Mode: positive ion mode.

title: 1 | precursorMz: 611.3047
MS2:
229.1937(79) = C17H25+
371.2241(101)
431.2406(213) = C23H36NaO6+
491.2587(138) = C25H40NaO8+
492.2607(90)
549.2972(85)
551.2858(284) = C29H43O10+
552.2829(140)
609.3268(225)
611.3066(1000) = precursor
Result: Best ion formula, uncertain: C29H48NaO12+. A better scan would help confirm this. Elutes at 356 s.

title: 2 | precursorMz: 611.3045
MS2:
173.1347(52)
229.1955(66) = C17H25+
371.2223(59)
431.2393(99) = C23H36NaO6+
491.2606(103)
492.2654(78) = C25H41NaO8+•
551.2842(287)
552.2873(106)
609.3227(161)
611.3032(1000) = precursor
Result: Best ion formula, uncertain: C29H48NaO12+. A better scan would help confirm this. Elutes at 357 s.

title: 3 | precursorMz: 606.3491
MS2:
133.0884(241)
133.1015(205) = C10H13+
147.1171(211) = C11H15+
177.1190(203)
229.1958(1000) = C17H25+
289.2203(247)
469.2777(287) = C25H41O8+
529.2970(584) = C27H45O10+
603.4096(876)
604.4086(370)
Result: Best ion formula, uncertain: C29H52NO12+. A better scan would help confirm this. Elutes at 357 s.

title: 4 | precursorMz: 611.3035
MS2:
159.1164(43) = C12H15+
229.1958(85) = C17H25+
371.2224(43)
431.2456(83) = C18H39O11+
491.2645(181) = C27H39O8+
492.2645(47)
551.2855(272) = C29H43O10+
552.2840(113)
609.3234(158)
611.3054(1000) = precursor
Result: Best ion formula, uncertain: C29H48NaO12+. A better scan would help confirm this. Elutes at 358 s.

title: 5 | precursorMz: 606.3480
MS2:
159.1188(321)
173.1329(307) = C13H17+
229.1955(767) = C17H25+
289.2150(319) = C19H29O2+
469.2788(325) = C25H41O8+
491.2682(294)
529.2999(847) = C27H45O10+
549.3062(301)
551.2841(277)
603.4097(1000)
Result: Best ion formula, uncertain: C29H52NO12+. A better scan would help confirm this. Elutes at 358 s.

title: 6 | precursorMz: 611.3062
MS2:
173.1330(69) = C13H17+
229.1957(71) = C17H25+
431.2409(147) = C23H36NaO6+
491.2618(174)
492.2659(66)
549.3035(67) = C28H46NaO9+
551.2801(315) = C27H44NaO10+
552.2923(76)
609.3280(145)
611.3038(1000) = precursor
Result: Best ion formula, uncertain: C29H48NaO12+. A better scan would help confirm this. Elutes at 358 s.

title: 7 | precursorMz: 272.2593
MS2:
85.1165(37)
161.1335(41)
175.1472(33)
212.2367(187) = C14H30N+
213.2415(37)
230.2480(1000) = C14H32NO+
231.2264(58)
231.2491(112)
254.2496(203)
272.2598(902) = precursor
Result: Ion formula C16H34NO2+; adduct and structure open. A better scan would help confirm this. Elutes at 359 s.

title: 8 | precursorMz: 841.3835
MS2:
279.2092(131)
280.2127(112)
502.2854(116)
541.2793(86)
661.3225(109)
721.3455(91)
781.3614(269) = C39H50N8NaO8+
782.3675(96)
839.4219(266)
841.3827(1000) = precursor
Result: Best ion formula, uncertain: C41H54N8NaO10+. A better scan would help confirm this. Elutes at 359 s.

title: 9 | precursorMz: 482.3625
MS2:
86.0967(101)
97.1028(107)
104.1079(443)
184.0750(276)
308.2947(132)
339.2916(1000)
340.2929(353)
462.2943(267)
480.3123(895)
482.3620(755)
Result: Best ion formula, uncertain: C24H53NO6P+. A better scan would help confirm this. Elutes at 359 s.

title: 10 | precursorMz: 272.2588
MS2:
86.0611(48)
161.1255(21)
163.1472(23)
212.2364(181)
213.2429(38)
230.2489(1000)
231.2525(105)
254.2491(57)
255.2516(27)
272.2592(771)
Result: Ion formula C16H34NO2+; adduct and structure open. A better scan would help confirm this. Elutes at 359 s.

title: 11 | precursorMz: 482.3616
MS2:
86.0981(167)
104.1080(474)
125.0004(339) = C2H6O4P+
184.0731(646) = C5H15NO4P+
339.2892(986) = C21H39O3+
340.2878(222)
425.3399(168) = C22H50O5P+
480.3070(701)
480.3507(252)
482.3597(1000) = precursor
Result: A weak lead: LPC O-16:0, C24H52NO6P, [M+H]+. Elutes at 359 s.

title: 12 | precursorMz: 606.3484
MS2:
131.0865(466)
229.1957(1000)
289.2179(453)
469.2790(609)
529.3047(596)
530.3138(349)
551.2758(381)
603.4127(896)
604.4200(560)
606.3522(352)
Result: Ion formula C29H52NO12+; adduct and structure open. A better scan would help confirm this. Elutes at 360 s.

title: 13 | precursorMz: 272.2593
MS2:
87.0446(94) = C4H7O2+
95.0872(46)
135.1160(27)
145.0988(27)
212.2366(149) = C14H30N+
213.2417(59)
230.2486(983) = C14H32NO+
231.2523(120)
254.2492(129)
272.2596(1000) = precursor
Result: Ion formula C16H34NO2+; adduct and structure open. A better scan would help confirm this. Elutes at 360 s.

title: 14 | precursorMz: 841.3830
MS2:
131.0849(49) = C10H11+
279.2097(115) = C21H27+
399.2517(62)
481.2601(49)
661.3211(45) = C35H42N8NaO4+
721.3454(67)
781.3618(225) = C39H50N8NaO8+
837.4164(50)
839.4058(136)
841.3831(1000) = precursor
Result: Best ion formula, uncertain: C41H54N8NaO10+. A better scan would help confirm this. Elutes at 360 s.

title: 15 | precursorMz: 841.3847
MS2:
279.2148(189)
339.2334(91) = C12H31N6O5+
481.2560(102)
662.3215(63)
721.3355(112) = C40H45N6O7+
781.3625(338) = C39H50N8NaO8+
782.3566(151) = C40H51N6NaO9+•
838.3881(63)
839.3973(109)
841.3810(1000) = precursor
Result: Best ion formula, uncertain: C41H54N8NaO10+. A better scan would help confirm this. Elutes at 361 s.

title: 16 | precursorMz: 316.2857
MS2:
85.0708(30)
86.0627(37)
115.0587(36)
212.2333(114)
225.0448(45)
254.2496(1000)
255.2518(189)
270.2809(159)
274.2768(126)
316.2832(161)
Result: Best ion formula, uncertain: C18H38NO3+. A better scan would help confirm this. Elutes at 361 s.

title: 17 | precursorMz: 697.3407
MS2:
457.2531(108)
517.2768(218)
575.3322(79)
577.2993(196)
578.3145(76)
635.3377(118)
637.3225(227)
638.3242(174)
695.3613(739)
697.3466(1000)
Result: Losses from the precursor: C6H12O6 to 517.2768. Elutes at 361 s.

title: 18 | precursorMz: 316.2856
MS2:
212.2398(61)
227.1399(44)
241.8326(55)
254.2468(1000) = C16H32NO+
255.2513(239)
270.2473(52)
270.2793(265) = C17H36NO+
274.2693(43)
314.1747(74)
316.2831(222) = precursor
Result: Ion formula C18H38NO3+; adduct and structure open. A better scan would help confirm this. Elutes at 362 s.

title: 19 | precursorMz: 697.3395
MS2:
255.2133(71)
397.2411(47) = C18H37O9+
457.2577(99) = C25H38NaO6+
517.2751(71) = C27H42NaO8+
577.3040(100)
635.3359(52) = C32H52NaO11+
637.3196(239)
638.3238(117)
695.3619(322)
697.3404(1000) = precursor
Result: Best ion formula, uncertain: C33H54NaO14+. A better scan would help confirm this. Elutes at 363 s.

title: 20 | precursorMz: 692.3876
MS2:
133.0911(498)
177.1088(498)
221.1376(489) = C10H21O5+
255.2106(1000) = C19H27+
517.2859(676) = C22H45O13+
615.3365(945) = C31H51O12+
616.3454(548) = C31H52O12+•
635.3347(484)
637.3191(785)
692.3810(375) = precursor
Result: Best ion formula, uncertain: C33H58NO14+. A better scan would help confirm this. Elutes at 363 s.

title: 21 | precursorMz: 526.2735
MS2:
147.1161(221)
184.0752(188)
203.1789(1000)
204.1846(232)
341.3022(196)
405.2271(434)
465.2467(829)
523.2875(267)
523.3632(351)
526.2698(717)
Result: Small ions: 147.1161 C11H15+. Elutes at 363 s.

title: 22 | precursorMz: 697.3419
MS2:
255.2114(59) = C19H27+
397.2370(49)
457.2565(73) = C25H38NaO6+
517.2758(56) = C27H42NaO8+
577.2983(95)
578.3001(33)
637.3206(175)
638.3185(71)
695.3627(185)
697.3407(1000) = precursor
Result: Best ion formula, uncertain: C33H54NaO14+. A better scan would help confirm this. Elutes at 363 s.

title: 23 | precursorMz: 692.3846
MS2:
89.0612(501)
131.0856(390) = C10H11+
133.0862(633) = C6H13O3+
159.1195(561)
173.1328(547) = C13H17+
199.1499(410)
255.2118(1000) = C19H27+
615.3455(574)
635.3395(367)
637.3184(570)
Result: Best ion formula, uncertain: C33H58NO14+. Elutes at 364 s.

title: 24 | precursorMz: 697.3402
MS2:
89.0605(44) = C4H9O2+
133.0851(61) = C6H13O3+
255.2141(56)
457.2625(58) = C20H41O11+
517.2756(77) = C27H42NaO8+
577.2993(73)
578.3013(44) = C29H47NaO10+•
637.3227(136) = C33H49O12+
695.3627(130)
697.3422(1000) = precursor
Result: Best ion formula, uncertain: C33H54NaO14+. A better scan would help confirm this. Elutes at 364 s.

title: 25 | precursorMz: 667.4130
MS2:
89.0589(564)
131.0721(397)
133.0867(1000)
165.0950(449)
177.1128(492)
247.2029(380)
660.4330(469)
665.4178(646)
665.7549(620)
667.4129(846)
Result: Small ions: 89.0589 C4H9O2+. Possible markers: 89.0589 (polyethylene glycol unit). Elutes at 365 s.

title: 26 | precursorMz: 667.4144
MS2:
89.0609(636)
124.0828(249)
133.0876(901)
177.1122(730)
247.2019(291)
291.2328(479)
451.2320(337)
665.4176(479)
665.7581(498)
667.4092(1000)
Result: Unknown. Elutes at 366 s.

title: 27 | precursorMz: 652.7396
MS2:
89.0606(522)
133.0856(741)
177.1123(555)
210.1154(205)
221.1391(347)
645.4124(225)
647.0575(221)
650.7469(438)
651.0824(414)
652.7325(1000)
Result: Small ions: 89.0606 C4H9O2+. Possible markers: 89.0606 (polyethylene glycol unit). Elutes at 367 s.

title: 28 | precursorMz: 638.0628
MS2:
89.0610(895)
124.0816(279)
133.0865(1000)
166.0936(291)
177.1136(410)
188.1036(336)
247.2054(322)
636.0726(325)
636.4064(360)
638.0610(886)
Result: Small ions: 133.0865 C6H13O3+. Possible markers: 133.0865 (polyethylene glycol unit). Elutes at 367 s.

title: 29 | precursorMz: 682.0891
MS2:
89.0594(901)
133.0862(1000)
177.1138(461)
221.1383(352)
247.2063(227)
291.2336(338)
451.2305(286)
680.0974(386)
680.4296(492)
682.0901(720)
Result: Small ions: 133.0862 C6H13O3+, 89.0594 C4H9O2+. Possible markers: 133.0862 (polyethylene glycol unit), 89.0594 (polyethylene glycol unit). Elutes at 367 s.

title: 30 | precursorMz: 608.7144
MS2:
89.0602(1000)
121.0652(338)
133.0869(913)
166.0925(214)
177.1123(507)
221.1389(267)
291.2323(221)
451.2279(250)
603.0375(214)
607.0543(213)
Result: Small ions: 121.0652 C8H9O+, 89.0602 C4H9O2+. Possible markers: 89.0602 (polyethylene glycol unit). Elutes at 367 s.

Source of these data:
Sample origin: Homo sapiens
Mass spectrometer: maXis
Study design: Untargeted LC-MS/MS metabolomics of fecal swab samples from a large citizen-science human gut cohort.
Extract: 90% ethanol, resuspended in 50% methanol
Material: feces
Clinical group: healthy
Dataset: AmericanGut3K dataset
